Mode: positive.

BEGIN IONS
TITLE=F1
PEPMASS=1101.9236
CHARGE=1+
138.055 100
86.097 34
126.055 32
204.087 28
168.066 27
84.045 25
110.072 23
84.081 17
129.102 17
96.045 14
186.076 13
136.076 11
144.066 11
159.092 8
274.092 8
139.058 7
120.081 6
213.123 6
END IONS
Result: Fragments with one fitting formula: 168.066 C8H10NO3+, 159.092 C10H11N2+, 144.066 C6H10NO3+, 138.055 C7H8NO2+, 136.076 C8H10NO+, 126.055 C6H8NO2+, 120.081 C8H10N+, 110.072 C5H8N3+, 96.045 C5H6NO+, 86.097 C5H12N+. Formula: undetermined. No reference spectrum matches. RT 1343 s.

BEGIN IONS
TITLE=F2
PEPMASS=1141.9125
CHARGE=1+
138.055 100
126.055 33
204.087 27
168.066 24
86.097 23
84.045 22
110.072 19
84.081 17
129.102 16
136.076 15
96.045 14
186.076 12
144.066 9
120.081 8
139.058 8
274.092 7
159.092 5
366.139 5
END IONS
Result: Fragments with one fitting formula: 168.066 C8H10NO3+, 159.092 C10H11N2+, 144.066 C6H10NO3+, 138.055 C7H8NO2+, 136.076 C8H10NO+, 126.055 C6H8NO2+, 120.081 C8H10N+, 110.072 C5H8N3+, 96.045 C5H6NO+. Formula: undetermined. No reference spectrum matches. RT 1316 s.

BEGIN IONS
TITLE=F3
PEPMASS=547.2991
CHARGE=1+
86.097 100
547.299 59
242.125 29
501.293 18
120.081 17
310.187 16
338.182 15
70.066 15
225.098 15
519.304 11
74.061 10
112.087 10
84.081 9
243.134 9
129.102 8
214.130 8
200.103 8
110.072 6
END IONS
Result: Mass differences fit CO to 519.304. Fragments with one fitting formula: 120.081 C8H10N+, 112.087 C5H10N3+, 110.072 C5H8N3+, 86.097 C5H12N+, 84.081 C5H10N+. Formula: undetermined. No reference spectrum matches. RT 850 s.

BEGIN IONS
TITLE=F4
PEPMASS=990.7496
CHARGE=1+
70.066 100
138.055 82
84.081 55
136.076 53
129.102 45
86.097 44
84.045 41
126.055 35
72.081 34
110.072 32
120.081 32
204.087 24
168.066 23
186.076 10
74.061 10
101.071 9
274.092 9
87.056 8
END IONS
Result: Fragments with one fitting formula: 168.066 C8H10NO3+, 138.055 C7H8NO2+, 136.076 C8H10NO+, 126.055 C6H8NO2+, 120.081 C8H10N+, 110.072 C5H8N3+, 101.071 C4H9N2O+. Formula: undetermined. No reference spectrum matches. RT 1168 s.

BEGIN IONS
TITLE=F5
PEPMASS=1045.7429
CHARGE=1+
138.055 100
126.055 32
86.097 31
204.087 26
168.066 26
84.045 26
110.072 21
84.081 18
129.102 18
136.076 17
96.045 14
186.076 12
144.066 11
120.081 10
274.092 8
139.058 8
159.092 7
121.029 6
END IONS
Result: Fragments with one fitting formula: 168.066 C8H10NO3+, 159.092 C10H11N2+, 144.066 C6H10NO3+, 138.055 C7H8NO2+, 136.076 C8H10NO+, 126.055 C6H8NO2+, 120.081 C8H10N+, 110.072 C5H8N3+, 96.045 C5H6NO+. Formula: undetermined. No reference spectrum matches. RT 1327 s.

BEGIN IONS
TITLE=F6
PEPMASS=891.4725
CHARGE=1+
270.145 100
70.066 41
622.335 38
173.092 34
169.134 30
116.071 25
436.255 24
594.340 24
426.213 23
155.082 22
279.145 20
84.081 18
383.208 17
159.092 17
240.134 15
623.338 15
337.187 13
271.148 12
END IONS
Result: Fragments with one fitting formula: 173.092 C7H13N2O3+, 169.134 C9H17N2O+, 159.092 C10H11N2+, 155.082 C7H11N2O2+, 116.071 C5H10NO2+, 84.081 C5H10N+. Formula: undetermined. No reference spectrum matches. RT 828 s.

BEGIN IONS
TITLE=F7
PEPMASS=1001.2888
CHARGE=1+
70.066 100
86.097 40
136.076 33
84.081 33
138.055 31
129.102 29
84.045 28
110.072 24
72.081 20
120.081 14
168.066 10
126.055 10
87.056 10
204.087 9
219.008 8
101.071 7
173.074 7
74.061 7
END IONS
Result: Fragments with one fitting formula: 168.066 C8H10NO3+, 138.055 C7H8NO2+, 136.076 C8H10NO+, 126.055 C6H8NO2+, 120.081 C8H10N+, 110.072 C5H8N3+, 101.071 C4H9N2O+, 87.056 C3H7N2O+, 86.097 C5H12N+, 84.081 C5H10N+. Formula: undetermined. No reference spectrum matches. RT 1037 s.

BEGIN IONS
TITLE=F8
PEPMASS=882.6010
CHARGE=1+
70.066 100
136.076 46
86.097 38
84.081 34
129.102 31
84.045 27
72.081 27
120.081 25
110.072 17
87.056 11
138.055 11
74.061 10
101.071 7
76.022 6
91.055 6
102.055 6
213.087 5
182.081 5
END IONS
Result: Fragments with one fitting formula: 138.055 C7H8NO2+, 136.076 C8H10NO+, 120.081 C8H10N+, 110.072 C5H8N3+, 102.055 C4H8NO2+, 101.071 C4H9N2O+, 91.055 C7H7+, 87.056 C3H7N2O+, 86.097 C5H12N+. Formula: undetermined. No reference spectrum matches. RT 1041 s.

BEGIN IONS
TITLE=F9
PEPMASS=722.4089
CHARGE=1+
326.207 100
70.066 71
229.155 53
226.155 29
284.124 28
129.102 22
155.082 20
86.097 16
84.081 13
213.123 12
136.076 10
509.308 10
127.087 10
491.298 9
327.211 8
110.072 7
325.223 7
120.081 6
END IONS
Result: Fragments with one fitting formula: 155.082 C7H11N2O2+, 136.076 C8H10NO+, 127.087 C6H11N2O+, 120.081 C8H10N+, 110.072 C5H8N3+. Formula: undetermined. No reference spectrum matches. RT 834 s.

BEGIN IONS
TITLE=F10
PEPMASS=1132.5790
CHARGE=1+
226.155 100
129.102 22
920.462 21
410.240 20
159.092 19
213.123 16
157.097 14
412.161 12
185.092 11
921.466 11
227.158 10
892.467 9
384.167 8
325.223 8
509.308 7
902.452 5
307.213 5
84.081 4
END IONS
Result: Fragments with one fitting formula: 159.092 C10H11N2+, 157.097 C7H13N2O2+. Formula: undetermined. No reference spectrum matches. RT 875 s.

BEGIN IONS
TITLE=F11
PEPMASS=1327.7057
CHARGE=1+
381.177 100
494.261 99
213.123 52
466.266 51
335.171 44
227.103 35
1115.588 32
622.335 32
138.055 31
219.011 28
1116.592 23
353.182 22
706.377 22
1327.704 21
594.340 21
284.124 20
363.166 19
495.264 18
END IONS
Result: Fragments with one fitting formula: 138.055 C7H8NO2+. Formula: undetermined. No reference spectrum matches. RT 1035 s.

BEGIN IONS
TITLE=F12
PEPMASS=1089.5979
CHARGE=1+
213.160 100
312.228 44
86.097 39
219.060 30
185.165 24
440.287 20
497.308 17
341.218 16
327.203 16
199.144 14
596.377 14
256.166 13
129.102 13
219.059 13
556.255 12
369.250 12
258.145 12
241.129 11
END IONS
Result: Fragments with one fitting formula: 86.097 C5H12N+. Formula: undetermined. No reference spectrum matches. RT 831 s.

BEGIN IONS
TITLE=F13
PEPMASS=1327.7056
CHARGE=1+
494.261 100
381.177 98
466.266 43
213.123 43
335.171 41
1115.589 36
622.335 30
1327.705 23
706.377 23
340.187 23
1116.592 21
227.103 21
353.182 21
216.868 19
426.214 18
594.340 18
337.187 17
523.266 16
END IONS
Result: Formula: undetermined. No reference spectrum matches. RT 983 s.

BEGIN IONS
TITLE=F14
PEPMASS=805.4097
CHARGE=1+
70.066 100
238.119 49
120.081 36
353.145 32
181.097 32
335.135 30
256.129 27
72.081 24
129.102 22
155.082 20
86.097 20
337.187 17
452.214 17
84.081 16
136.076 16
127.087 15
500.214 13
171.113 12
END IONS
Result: Fragments with one fitting formula: 171.113 C8H15N2O2+, 155.082 C7H11N2O2+, 136.076 C8H10NO+, 127.087 C6H11N2O+, 120.081 C8H10N+. Formula: undetermined. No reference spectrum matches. RT 812 s.

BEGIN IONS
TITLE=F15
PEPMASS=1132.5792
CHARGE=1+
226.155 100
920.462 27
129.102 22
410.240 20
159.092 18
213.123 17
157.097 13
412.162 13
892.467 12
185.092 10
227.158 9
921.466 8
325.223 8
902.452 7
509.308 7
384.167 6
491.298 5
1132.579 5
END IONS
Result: Fragments with one fitting formula: 159.092 C10H11N2+, 157.097 C7H13N2O2+. Formula: undetermined. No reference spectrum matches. RT 841 s.

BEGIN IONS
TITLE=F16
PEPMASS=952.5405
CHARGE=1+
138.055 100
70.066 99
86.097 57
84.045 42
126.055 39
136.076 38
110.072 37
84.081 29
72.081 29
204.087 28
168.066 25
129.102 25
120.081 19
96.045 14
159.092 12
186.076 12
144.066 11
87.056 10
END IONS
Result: Fragments with one fitting formula: 168.066 C8H10NO3+, 159.092 C10H11N2+, 144.066 C6H10NO3+, 138.055 C7H8NO2+, 136.076 C8H10NO+, 126.055 C6H8NO2+, 120.081 C8H10N+, 110.072 C5H8N3+, 96.045 C5H6NO+, 87.056 C3H7N2O+, 86.097 C5H12N+. Formula: undetermined. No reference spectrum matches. RT 1359 s.

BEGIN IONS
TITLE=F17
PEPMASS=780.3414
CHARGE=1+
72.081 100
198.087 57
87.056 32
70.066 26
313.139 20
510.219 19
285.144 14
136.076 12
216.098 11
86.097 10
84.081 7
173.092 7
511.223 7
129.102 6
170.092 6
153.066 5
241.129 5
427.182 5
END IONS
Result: Fragments with one fitting formula: 173.092 C7H13N2O3+, 170.092 C7H12N3O2+, 153.066 C7H9N2O2+, 136.076 C8H10NO+, 87.056 C3H7N2O+, 86.097 C5H12N+. Formula: undetermined. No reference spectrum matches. RT 855 s.

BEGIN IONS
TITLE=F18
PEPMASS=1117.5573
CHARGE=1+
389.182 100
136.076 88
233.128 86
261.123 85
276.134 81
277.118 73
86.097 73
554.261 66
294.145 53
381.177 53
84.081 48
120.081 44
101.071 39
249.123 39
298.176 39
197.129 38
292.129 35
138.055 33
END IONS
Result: Fragments with one fitting formula: 138.055 C7H8NO2+, 136.076 C8H10NO+, 120.081 C8H10N+, 101.071 C4H9N2O+. Formula: undetermined. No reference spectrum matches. RT 1009 s.

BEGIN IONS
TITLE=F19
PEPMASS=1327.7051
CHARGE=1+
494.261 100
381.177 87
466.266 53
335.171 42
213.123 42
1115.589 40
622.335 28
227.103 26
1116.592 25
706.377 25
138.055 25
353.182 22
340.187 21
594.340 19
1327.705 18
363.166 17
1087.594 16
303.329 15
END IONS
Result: Fragments with one fitting formula: 138.055 C7H8NO2+. Formula: undetermined. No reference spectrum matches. RT 1058 s.

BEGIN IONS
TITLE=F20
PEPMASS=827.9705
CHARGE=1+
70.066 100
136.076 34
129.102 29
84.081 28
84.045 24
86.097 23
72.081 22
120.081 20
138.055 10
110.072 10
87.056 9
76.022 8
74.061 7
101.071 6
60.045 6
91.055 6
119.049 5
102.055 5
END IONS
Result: Fragments with one fitting formula: 138.055 C7H8NO2+, 136.076 C8H10NO+, 120.081 C8H10N+, 110.072 C5H8N3+, 101.071 C4H9N2O+, 91.055 C7H7+, 87.056 C3H7N2O+, 86.097 C5H12N+, 84.081 C5H10N+, 84.045 C4H6NO+. Formula: undetermined. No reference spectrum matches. RT 1085 s.

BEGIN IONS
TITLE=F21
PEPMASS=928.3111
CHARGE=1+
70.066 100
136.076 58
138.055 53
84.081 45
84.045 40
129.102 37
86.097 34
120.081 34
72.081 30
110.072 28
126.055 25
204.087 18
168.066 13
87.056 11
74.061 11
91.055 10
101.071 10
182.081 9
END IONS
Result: Fragments with one fitting formula: 168.066 C8H10NO3+, 138.055 C7H8NO2+, 136.076 C8H10NO+, 126.055 C6H8NO2+, 120.081 C8H10N+, 110.072 C5H8N3+, 101.071 C4H9N2O+, 91.055 C7H7+. Formula: undetermined. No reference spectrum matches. RT 1175 s.

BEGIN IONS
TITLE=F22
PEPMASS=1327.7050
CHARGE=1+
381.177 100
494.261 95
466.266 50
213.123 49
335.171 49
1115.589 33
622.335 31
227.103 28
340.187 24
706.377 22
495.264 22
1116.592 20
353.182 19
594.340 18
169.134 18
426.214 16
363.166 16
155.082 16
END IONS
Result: Fragments with one fitting formula: 169.134 C9H17N2O+, 155.082 C7H11N2O2+. Formula: undetermined. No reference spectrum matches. RT 936 s.

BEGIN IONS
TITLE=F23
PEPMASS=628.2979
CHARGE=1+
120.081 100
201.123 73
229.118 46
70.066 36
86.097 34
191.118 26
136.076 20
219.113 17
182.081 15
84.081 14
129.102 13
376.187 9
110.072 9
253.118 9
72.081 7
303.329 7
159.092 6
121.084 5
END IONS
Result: Tentative composition C31H42N5O9+. (p = 0.60). RT 854 s.
Peaks:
376.187 C19H26N3O5+
253.118 C12H17N2O4+
229.118 C10H17N2O4+
219.113 C12H15N2O2+
201.123 C9H17N2O3+
191.118 C11H15N2O+
182.081 C9H12NO3+
159.092 C10H11N2+
136.076 C8H10NO+
120.081 C8H10N+
110.072 C5H8N3+
86.097 C5H12N+
84.081 C5H10N+
72.081 C4H10N+
70.066 C4H8N+

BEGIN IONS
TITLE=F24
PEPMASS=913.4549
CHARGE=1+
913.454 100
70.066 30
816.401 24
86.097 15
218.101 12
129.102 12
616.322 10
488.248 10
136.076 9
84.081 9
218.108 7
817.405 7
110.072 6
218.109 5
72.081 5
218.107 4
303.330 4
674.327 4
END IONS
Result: Fragments with one fitting formula: 136.076 C8H10NO+, 110.072 C5H8N3+, 86.097 C5H12N+, 84.081 C5H10N+. Formula: undetermined. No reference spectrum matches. RT 832 s.

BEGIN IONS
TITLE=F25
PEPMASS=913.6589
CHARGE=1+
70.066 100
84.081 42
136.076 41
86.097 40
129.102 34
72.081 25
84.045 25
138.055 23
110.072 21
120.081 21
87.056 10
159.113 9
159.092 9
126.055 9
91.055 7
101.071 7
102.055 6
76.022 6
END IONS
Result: Fragments with one fitting formula: 159.113 C7H15N2O2+, 159.092 C10H11N2+, 138.055 C7H8NO2+, 136.076 C8H10NO+, 126.055 C6H8NO2+, 120.081 C8H10N+, 110.072 C5H8N3+, 102.055 C4H8NO2+, 101.071 C4H9N2O+, 91.055 C7H7+. Formula: undetermined. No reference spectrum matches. RT 1202 s.

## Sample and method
Sample origin: Vipera
Mass spectrometer: Q Exactive HF
Preparation in this study: Venom samples analysed native or reduced with TCEP; top-down LC-MS/MS on Q Exactive HF.
Treatment: reduced with TCEP
Material: venom
Data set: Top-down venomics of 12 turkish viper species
Keywords: Venom, Top-down proteomics, Top-down venomics
Accession: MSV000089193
